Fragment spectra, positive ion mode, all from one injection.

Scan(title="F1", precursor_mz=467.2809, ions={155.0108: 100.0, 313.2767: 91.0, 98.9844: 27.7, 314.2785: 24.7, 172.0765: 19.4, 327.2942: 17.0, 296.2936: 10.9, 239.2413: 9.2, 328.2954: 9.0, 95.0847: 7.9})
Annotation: Ion formula probably C22H44O8P+. Likely class: Glycerophospholipids. A better scan would help confirm this. Eluted at 7.0 min.
Peaks: m/z 313.2767 C19H37O3+ (loss of C3H7O5P); m/z 155.0108 C3H8O5P+; m/z 98.9844 H4O4P+; m/z 95.0847 C7H11+

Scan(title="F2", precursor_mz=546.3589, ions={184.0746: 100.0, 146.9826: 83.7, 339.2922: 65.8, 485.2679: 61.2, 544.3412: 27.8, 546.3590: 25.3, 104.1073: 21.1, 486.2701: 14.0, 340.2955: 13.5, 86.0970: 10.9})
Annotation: C28H53NO7P+; most likely C28H52NO7P as [M+H]+. No structure assigned. Likely class: Glycerophospholipids. Eluted at 6.8 min.
Peaks: m/z 546.3590 precursor; m/z 339.2922 C21H39O3+; m/z 146.9826 C4H4O4P+; m/z 104.1073 C5H14NO+; m/z 86.0970 C5H12N+

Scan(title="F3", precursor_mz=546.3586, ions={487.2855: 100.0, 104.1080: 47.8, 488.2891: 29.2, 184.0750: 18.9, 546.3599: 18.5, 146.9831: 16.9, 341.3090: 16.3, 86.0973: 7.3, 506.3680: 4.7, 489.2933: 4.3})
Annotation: Tentatively the lipid LPC 18:0 (C26H54NO7P, [M+Na]+). Eluted at 7.4 min.

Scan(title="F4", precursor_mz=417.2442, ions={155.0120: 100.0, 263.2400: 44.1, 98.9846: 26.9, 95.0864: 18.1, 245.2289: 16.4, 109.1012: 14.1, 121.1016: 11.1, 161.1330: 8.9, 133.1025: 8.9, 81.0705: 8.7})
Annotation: Low-mass fragments fit 121.1016 C9H13+, 95.0864 C7H11+, 81.0705 C6H9+. No confident formula. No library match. Eluted at 7.3 min.

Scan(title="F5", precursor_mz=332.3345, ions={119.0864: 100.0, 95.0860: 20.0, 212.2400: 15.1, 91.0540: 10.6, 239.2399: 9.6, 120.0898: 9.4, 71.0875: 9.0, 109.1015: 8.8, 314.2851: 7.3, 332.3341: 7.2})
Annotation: [M]+ of C23H42N; probably Benzyl-dimethyl-tetradecylammonium, CCCCCCCCCCCCCC[N+](C)(C)Cc1ccccc1 or a near isomer. Likely class: Benzene and substituted derivatives. A better scan would help confirm this. Eluted at 7.2 min.
Peaks: m/z 332.3341 precursor; m/z 119.0864 C9H11+; m/z 109.1015 C8H13+; m/z 95.0860 C7H11+; m/z 91.0540 C7H7+
Structure candidates for C23H42N [M]+, most likely first: 0.90 Benzyl-dimethyl-tetradecylammonium, CCCCCCCCCCCCCC[N+](C)(C)Cc1ccccc1; 0.10 not listed

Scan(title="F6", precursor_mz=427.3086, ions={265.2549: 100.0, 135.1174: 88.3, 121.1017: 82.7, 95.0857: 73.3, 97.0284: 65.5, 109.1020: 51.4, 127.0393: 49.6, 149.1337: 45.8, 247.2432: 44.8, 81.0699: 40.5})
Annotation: Ion formula probably C24H43O6+. Eluted at 7.0 min.
Peaks: m/z 265.2549 C18H33O+ (loss of C6H10O5); m/z 247.2432 C18H31+ (loss of C6H12O6); m/z 149.1337 C11H17+; m/z 135.1174 C10H15+; m/z 127.0393 C6H7O3+; m/z 121.1017 C9H13+; m/z 109.1020 C8H13+; m/z 97.0284 C5H5O2+; m/z 95.0857 C7H11+; m/z 81.0699 C6H9+

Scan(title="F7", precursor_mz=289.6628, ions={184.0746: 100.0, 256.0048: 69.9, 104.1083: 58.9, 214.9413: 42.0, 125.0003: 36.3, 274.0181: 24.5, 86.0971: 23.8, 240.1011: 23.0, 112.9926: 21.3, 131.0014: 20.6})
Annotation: Low-mass fragments fit 86.0971 C5H12N+. No confident formula. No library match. Eluted at 6.9 min.

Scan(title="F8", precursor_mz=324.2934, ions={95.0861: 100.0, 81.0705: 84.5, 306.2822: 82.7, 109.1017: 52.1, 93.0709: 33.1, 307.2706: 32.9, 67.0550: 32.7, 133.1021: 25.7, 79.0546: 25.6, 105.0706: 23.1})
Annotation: C20H38NO2+; most likely C20H37NO2 as [M+H]+. No structure assigned. Eluted at 7.4 min.
Peaks: m/z 306.2822 C20H36NO+ (loss of H2O); m/z 133.1021 C10H13+ (loss of C10H25NO2); m/z 109.1017 C8H13+; m/z 105.0706 C8H9+; m/z 95.0861 C7H11+; m/z 93.0709 C7H9+; m/z 81.0705 C6H9+; m/z 79.0546 C6H7+; m/z 67.0550 C5H7+

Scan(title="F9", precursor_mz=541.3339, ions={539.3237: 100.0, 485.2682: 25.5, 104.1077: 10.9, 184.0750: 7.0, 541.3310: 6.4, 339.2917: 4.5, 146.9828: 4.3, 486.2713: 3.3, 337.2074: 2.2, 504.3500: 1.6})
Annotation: Ion formula probably C27H51NaO7P+. This ion alone may not settle the call. Some main peaks are unassigned, so the spectrum may be mixed. Eluted at 6.9 min.

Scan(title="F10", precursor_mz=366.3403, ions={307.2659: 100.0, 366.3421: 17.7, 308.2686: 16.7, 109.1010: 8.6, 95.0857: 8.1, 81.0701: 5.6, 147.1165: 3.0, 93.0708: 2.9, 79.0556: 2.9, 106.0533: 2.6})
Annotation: C23H44NO2+; most likely C23H44NO2 as [M]+. No structure assigned. Eluted at 7.1 min.
Peaks: m/z 307.2659 C20H35O2+ (loss of C3H9N); m/z 109.1010 C8H13+; m/z 95.0857 C7H11+; m/z 81.0701 C6H9+

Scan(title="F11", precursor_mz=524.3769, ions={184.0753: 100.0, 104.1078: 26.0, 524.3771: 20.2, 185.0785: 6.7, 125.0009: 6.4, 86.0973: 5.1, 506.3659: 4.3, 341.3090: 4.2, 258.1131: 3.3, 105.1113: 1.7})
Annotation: Composition C26H55NO7P+; not identified further. Likely class: Glycerophospholipids. A better scan would help confirm this. Eluted at 7.4 min.
Peaks: m/z 524.3771 precursor; m/z 506.3659 C26H53NO6P+ (loss of H2O); m/z 125.0009 C2H6O4P+; m/z 104.1078 C5H14NO+; m/z 86.0973 C5H12N+

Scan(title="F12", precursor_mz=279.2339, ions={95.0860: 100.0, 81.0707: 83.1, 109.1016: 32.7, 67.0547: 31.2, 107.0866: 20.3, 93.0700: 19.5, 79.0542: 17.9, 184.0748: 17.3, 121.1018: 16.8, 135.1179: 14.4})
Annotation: Likely the lipid FA 18:3 (C18H30O2, [M+H]+). Eluted at 6.8 min.
Peaks: m/z 135.1179 C10H15+ (loss of C8H16O2); m/z 121.1018 C9H13+ (loss of C9H18O2); m/z 109.1016 C8H13+ (loss of C10H18O2); m/z 107.0866 C8H11+ (loss of C10H20O2); m/z 95.0860 C7H11+ (loss of C11H20O2); m/z 93.0700 C7H9+ (loss of C11H22O2); m/z 81.0707 C6H9+ (loss of C12H22O2); m/z 79.0542 C6H7+; m/z 67.0547 C5H7+

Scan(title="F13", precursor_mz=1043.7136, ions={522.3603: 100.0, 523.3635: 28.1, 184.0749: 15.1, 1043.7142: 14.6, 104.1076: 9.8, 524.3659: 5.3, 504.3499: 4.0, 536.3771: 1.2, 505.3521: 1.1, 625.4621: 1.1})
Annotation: Composition C52H105N2O14P2+; not identified further. Some main peaks are unassigned, so the spectrum may be mixed. Eluted at 6.9 min.

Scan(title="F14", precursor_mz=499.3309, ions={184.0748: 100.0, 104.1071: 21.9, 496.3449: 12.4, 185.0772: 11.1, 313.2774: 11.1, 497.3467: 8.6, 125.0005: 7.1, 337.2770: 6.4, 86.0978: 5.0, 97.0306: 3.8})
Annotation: Low-mass fragments fit 104.1071 C5H14NO+, 86.0978 C5H12N+. Often a marker: 104.1071 (choline); isomers are possible. No confident formula. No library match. Eluted at 6.9 min.

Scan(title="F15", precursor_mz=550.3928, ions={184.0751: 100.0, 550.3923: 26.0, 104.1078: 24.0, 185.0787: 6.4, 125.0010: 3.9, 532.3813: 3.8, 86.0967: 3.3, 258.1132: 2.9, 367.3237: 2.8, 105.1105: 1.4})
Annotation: Lipid LPC 20:1 (C28H56NO7P, [M+H]+); chains and positions are not fixed. A better scan would help confirm this. Eluted at 7.5 min.
Peaks: m/z 550.3923 precursor; m/z 104.1078 C5H14NO+

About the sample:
Source given for the study: food metagenome
MS platform: maXis
Preparation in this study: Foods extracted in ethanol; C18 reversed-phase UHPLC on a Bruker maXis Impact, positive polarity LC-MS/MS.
Sample: method: C18 RP-UHPLC, positive mode, maXis Impact; extract: ethanol; dose: 10x dilution; material: food
Data set: FOOD Project - Plate 1
